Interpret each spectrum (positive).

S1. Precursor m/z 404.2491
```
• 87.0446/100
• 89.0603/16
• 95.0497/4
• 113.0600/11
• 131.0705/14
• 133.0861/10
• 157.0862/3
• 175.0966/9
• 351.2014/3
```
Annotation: Tentative composition C16H38NO10+. Another ion of the same compound would help confirm this. Estimated probability 0.67. Elutes at 198 s.
Peak assignments: 175.0966: C8H15O4+; 133.0861: C6H13O3+; 131.0705: C6H11O3+; 113.0600: C6H9O2+; 89.0603: C4H9O2+; 87.0446: C4H7O2+

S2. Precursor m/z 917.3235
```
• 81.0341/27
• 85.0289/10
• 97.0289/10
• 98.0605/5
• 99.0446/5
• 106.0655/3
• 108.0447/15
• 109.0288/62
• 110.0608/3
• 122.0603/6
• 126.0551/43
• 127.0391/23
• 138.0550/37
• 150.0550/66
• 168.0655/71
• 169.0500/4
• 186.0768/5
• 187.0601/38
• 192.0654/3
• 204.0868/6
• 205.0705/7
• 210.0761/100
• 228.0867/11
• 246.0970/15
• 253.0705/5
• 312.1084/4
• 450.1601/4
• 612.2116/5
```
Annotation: Ion C36H57N2O25+, likely [M+H]+ of C36H56N2O25; structure open. Estimated probability 0.71. Elutes at 199 s.
Peak assignments: 253.0705: C12H13O6+; 246.0970: C10H16NO6+; 228.0867: C10H14NO5+; 210.0761: C10H12NO4+; 205.0705: C8H13O6+; 204.0868: C8H14NO5+; 187.0601: C8H11O5+; 186.0768: C8H12NO4+; 168.0655: C8H10NO3+; 150.0550: C8H8NO2+; 138.0550: C7H8NO2+; 127.0391: C6H7O3+; 126.0551: C6H8NO2+; 122.0603: C7H8NO+; 109.0288: C6H5O2+; 108.0447: C6H6NO+; 99.0446: C5H7O2+; 98.0605: C5H8NO+; 97.0289: C5H5O2+; 85.0289: C4H5O2+; 81.0341: C5H5O+

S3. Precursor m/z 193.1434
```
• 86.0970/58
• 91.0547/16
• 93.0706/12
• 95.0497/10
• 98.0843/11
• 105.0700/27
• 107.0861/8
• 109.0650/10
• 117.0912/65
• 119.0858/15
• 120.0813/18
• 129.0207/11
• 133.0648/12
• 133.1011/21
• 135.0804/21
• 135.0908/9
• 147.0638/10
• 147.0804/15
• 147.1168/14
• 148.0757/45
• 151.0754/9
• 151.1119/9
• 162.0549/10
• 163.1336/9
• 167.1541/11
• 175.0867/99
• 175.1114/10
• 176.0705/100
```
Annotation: By mass alone: 163.1336 C8H19O3+, 120.0813 C8H10N+, 117.0912 C6H13O2+, 86.0970 C5H12N+. No formula scored well. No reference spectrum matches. Elutes at 202 s.

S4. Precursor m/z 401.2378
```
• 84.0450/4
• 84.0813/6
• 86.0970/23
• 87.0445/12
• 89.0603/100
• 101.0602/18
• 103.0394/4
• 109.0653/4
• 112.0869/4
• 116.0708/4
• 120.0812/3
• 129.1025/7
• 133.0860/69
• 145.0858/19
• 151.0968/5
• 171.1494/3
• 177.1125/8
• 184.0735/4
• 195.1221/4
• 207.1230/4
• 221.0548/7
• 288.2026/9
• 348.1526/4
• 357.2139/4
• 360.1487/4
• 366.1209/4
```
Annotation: By mass alone: 151.0968 C6H15O4+, 145.0858 C7H13O3+, 133.0860 C6H13O3+, 129.1025 C6H13N2O+, 101.0602 C5H9O2+, 89.0603 C4H9O2+, 87.0445 C4H7O2+, 86.0970 C5H12N+, 84.0813 C5H10N+. No formula scored well. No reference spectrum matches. Elutes at 203 s.

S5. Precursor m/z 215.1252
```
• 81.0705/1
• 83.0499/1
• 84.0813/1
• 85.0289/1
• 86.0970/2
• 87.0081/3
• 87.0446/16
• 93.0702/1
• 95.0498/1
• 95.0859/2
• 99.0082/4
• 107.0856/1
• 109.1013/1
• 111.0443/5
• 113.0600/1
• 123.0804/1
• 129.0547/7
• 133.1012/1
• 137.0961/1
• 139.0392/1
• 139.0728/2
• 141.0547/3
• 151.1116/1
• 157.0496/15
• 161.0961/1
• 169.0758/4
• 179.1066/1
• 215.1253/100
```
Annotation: Composition C7H15N6O2+; not identified further. A better scan would help confirm this. Elutes at 206 s.

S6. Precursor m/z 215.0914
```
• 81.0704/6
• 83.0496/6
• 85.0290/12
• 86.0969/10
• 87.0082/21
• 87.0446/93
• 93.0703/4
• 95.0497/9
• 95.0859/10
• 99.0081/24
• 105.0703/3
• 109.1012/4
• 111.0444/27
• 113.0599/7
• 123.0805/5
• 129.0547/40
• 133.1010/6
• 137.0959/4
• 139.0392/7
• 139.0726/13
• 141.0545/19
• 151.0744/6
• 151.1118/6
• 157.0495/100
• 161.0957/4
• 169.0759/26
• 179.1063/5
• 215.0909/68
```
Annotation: Ion C10H15O5+, likely [M+H]+ of C10H14O5; structure open. Estimated probability 0.76. Elutes at 207 s.
Peak assignments: 215.0909: C10H15O5+ (precursor); 157.0495: C7H9O4+ (loss of C3H6O); 141.0545: C7H9O3+ (loss of C3H6O2); 139.0392: C7H7O3+ (loss of C3H8O2); 137.0959: C9H13O+ (loss of CH2O4); 129.0547: C6H9O3+ (loss of C4H6O2); 123.0805: C8H11O+ (loss of C2H4O4); 113.0599: C6H9O2+; 111.0444: C6H7O2+; 99.0081: C4H3O3+; 95.0859: C7H11+; 95.0497: C6H7O+; 87.0446: C4H7O2+; 87.0082: C3H3O3+; 85.0290: C4H5O2+; 83.0496: C5H7O+; 81.0704: C6H9+

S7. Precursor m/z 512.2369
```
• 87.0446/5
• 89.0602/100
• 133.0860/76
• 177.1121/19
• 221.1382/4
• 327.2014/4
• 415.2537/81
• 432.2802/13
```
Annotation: [M+NH4]+ of C18H38O13S, probably O=S(=O)(O)OCCOCCOCCOCCOCCOCCOCCOCCOCCO. Likely class: Organic sulfuric acids and derivatives. Estimated probability 0.72. Elutes at 208 s.
Peak assignments: 415.2537: C18H39O10+ (*OCCOCCOCCOCCOCCOCCOCCOCCOCCO); 221.1382: C10H21O5+ (*CCOCCOCCOCCOCCO); 177.1121: C8H17O4+ (*CCOCCOCCOCCO); 133.0860: C6H13O3+ (*CCOCCOCCO); 89.0602: C4H9O2+ (*CCOCCO); 87.0446: C4H7O2+
Candidates for C18H38O13S [M+NH4]+, with the chance of each: O=S(=O)(O)OCCOCCOCCOCCOCCOCCOCCOCCOCCO, p=0.72; not listed, p=0.28

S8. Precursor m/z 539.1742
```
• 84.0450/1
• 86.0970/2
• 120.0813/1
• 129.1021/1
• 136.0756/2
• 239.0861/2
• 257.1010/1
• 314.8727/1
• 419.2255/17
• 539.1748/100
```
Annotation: By mass alone: 136.0756 C8H10NO+, 129.1021 C6H13N2O+, 120.0813 C8H10N+, 86.0970 C5H12N+, 84.0450 C4H6NO+. No formula scored well. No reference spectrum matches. Elutes at 208 s.

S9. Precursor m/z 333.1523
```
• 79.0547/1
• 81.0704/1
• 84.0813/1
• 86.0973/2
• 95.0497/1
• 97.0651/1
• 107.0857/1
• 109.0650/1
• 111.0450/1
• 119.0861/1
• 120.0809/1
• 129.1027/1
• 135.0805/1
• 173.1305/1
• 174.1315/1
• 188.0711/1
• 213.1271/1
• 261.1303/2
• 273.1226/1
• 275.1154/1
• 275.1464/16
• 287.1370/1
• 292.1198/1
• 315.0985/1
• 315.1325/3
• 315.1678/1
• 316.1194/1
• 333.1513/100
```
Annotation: By mass alone: 120.0809 C8H10N+, 84.0813 C5H10N+. No formula scored well. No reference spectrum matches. Elutes at 209 s.

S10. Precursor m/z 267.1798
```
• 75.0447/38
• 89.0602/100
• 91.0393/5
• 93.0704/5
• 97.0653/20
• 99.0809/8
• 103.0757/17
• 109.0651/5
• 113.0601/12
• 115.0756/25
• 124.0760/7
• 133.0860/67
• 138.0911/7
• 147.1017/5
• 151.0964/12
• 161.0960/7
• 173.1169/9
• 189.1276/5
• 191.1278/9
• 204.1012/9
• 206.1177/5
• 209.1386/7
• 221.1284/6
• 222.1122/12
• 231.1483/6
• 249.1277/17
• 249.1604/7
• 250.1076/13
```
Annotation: Formula candidates: C12H27O6+ 0.79. The first would be C12H26O6 as [M+H]+. Assuming C12H27O6+: peaks explained: 209.1386 C9H21O5+, 191.1278 C9H19O4+, 173.1169 C9H17O3+, 151.0964 C6H15O4+, 147.1017 C7H15O3+, 133.0860 C6H13O3+, 115.0756 C6H11O2+, 113.0601 C6H9O2+, 109.0651 C7H9O+, 103.0757 C5H11O2+, 99.0809 C6H11O+, 97.0653 C6H9O+, 93.0704 C7H9+, 91.0393 C3H7O3+, 89.0602 C4H9O2+, 75.0447 C3H7O2+. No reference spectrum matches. Elutes at 212 s.

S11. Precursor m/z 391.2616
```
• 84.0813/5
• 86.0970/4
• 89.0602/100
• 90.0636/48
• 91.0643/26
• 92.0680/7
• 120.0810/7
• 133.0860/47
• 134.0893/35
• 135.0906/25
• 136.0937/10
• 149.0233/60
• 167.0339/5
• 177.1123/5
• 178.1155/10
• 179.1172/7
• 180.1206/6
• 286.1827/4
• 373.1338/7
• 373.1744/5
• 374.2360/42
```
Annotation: Neutral losses: NH3 to 374.2360. By mass alone: 149.0233 C8H5O3+, 133.0860 C6H13O3+, 120.0810 C8H10N+, 89.0602 C4H9O2+, 84.0813 C5H10N+. No formula scored well. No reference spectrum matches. Elutes at 213 s.

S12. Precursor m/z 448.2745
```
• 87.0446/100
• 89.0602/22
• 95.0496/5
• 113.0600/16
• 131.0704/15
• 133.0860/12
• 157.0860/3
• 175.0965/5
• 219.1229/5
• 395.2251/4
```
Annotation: Tentative composition C18H42NO11+. Estimated probability 0.66. Elutes at 214 s.
Peak assignments: 219.1229: C10H19O5+; 175.0965: C8H15O4+; 133.0860: C6H13O3+; 131.0704: C6H11O3+; 113.0600: C6H9O2+; 95.0496: C6H7O+; 89.0602: C4H9O2+; 87.0446: C4H7O2+

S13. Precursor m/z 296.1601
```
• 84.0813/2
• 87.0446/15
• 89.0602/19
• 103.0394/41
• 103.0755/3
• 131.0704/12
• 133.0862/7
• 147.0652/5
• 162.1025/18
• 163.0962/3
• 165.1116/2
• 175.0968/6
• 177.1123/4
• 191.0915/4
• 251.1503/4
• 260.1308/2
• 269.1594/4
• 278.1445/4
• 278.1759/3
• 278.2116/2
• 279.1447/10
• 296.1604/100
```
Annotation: Ion C14H22N3O4+, likely [M+H]+ of C14H21N3O4; structure open. A better scan would help confirm this. Estimated probability 0.70. Elutes at 215 s.
Peak assignments: 296.1604: C14H22N3O4+ (precursor); 175.0968: C8H15O4+; 165.1116: C7H17O4+; 163.0962: C7H15O4+; 162.1025: C9H12N3+; 147.0652: C6H11O4+; 131.0704: C6H11O3+; 103.0755: C5H11O2+; 103.0394: C4H7O3+; 87.0446: C4H7O2+; 84.0813: C5H10N+
Candidates for C14H21N3O4 [M+H]+, with the chance of each: Cc1cc2nc(N)n(CC(O)C(O)C(O)CO)c2cc1C (in silico), p=0.16; not listed, p=0.84

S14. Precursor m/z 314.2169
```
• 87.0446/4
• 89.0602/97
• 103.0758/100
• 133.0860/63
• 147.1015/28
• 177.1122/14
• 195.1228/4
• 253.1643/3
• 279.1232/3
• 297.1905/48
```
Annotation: [M+NH4]+ of C13H28O7, probably hexaethylene glycol monomethyl ether, COCCOCCOCCOCCOCCOCCO. Likely class: Organooxygen compounds. Estimated probability 0.80. Elutes at 215 s.
Peak assignments: 297.1905: C13H29O7+ (loss of NH3); 147.1015: C7H15O3+ (*CCOCCOCCOC); 133.0860: C6H13O3+; 103.0758: C5H11O2+ (*CCOCCOC); 89.0602: C4H9O2+
Candidates for C13H28O7 [M+NH4]+, with the chance of each: hexaethylene glycol monomethyl ether, COCCOCCOCCOCCOCCOCCO, p=0.80; not listed, p=0.20

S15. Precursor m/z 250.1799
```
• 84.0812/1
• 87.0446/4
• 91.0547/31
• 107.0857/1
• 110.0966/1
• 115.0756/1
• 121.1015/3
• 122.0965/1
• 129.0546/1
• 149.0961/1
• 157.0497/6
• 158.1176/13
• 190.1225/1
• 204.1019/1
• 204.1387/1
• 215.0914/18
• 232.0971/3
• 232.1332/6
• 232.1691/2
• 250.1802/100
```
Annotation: Ion C15H24NO2+, likely [M+H]+ of C15H23NO2; structure open. Estimated probability 0.80. Elutes at 216 s.
Peak assignments: 250.1802: C15H24NO2+ (precursor); 158.1176: C8H16NO2+ (loss of C7H8); 122.0965: C8H12N+; 121.1015: C9H13+; 91.0547: C7H7+; 87.0446: C4H7O2+

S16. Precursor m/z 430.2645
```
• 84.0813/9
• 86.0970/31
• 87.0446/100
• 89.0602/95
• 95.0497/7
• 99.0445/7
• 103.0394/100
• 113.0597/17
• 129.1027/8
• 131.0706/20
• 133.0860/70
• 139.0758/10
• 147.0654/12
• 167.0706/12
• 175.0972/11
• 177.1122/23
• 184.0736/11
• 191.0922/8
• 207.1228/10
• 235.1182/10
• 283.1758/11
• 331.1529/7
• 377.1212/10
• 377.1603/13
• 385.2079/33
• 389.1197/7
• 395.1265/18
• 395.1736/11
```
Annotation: Tentative composition C18H40NO10+. Estimated probability 0.83. Elutes at 217 s.
Peak assignments: 385.2079: C16H33O10+ (loss of C2H7N); 283.1758: C12H27O7+; 235.1182: C10H19O6+; 207.1228: C9H19O5+; 191.0922: C8H15O5+; 184.0736: C9H12O4+•; 177.1122: C8H17O4+; 175.0972: C8H15O4+; 167.0706: C9H11O3+; 147.0654: C6H11O4+; 139.0758: C8H11O2+; 133.0860: C6H13O3+; 131.0706: C6H11O3+; 113.0597: C6H9O2+; 103.0394: C4H7O3+; 99.0445: C5H7O2+; 95.0497: C6H7O+; 89.0602: C4H9O2+; 87.0446: C4H7O2+

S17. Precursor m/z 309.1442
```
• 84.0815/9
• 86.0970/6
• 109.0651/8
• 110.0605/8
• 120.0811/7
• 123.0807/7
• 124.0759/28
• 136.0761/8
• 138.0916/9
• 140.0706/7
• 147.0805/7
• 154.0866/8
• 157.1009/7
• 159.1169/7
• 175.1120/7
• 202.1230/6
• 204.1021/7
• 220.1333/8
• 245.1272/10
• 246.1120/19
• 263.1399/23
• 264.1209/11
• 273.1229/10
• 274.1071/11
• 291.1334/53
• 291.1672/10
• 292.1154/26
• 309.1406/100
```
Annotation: Neutral losses: H2O + NH3 to 274.1071, 2 H2O to 273.1229, CH2O2 to 263.1399. By mass alone: 154.0866 C8H12NO2+, 147.0805 C10H11O+, 140.0706 C7H10NO2+, 138.0916 C8H12NO+, 136.0761 C8H10NO+, 124.0759 C7H10NO+, 123.0807 C8H11O+, 120.0811 C8H10N+, 110.0605 C6H8NO+, 109.0651 C7H9O+, 86.0970 C5H12N+, 84.0815 C5H10N+. No formula scored well. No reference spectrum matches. Elutes at 217 s.

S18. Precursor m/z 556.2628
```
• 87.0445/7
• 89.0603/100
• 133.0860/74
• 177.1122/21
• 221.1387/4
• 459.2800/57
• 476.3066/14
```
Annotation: Tentatively O=S(=O)(O)OCCOCCOCCOCCOCCOCCOCCOCCOCCOCCO (C20H42O14S, [M+NH4]+). Estimated probability 0.65. Elutes at 221 s.
Peak assignments: 459.2800: C20H43O11+ (loss of H3NO3S); 177.1122: C8H17O4+; 133.0860: C6H13O3+; 89.0603: C4H9O2+; 87.0445: C4H7O2+
Candidates for C20H42O14S [M+NH4]+, with the chance of each: O=S(=O)(O)OCCOCCOCCOCCOCCOCCOCCOCCOCCOCCO, p=0.65; not listed, p=0.35

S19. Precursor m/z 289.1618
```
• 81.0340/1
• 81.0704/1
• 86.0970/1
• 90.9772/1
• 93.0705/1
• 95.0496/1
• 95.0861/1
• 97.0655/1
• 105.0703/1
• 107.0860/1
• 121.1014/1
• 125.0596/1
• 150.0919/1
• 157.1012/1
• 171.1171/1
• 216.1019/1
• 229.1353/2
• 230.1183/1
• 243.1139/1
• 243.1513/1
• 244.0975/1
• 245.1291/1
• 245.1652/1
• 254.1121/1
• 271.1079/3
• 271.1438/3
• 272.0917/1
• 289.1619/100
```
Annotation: Tentative composition C10H21N6O4+. A better scan would help confirm this. Elutes at 224 s.

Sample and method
Source given for the study: environmental samples
Acquired on: Q Exactive
Preparation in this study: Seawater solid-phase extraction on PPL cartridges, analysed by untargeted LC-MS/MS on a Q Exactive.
Extract: PPL solid-phase extraction
Material: coastal sea water DOM
Study: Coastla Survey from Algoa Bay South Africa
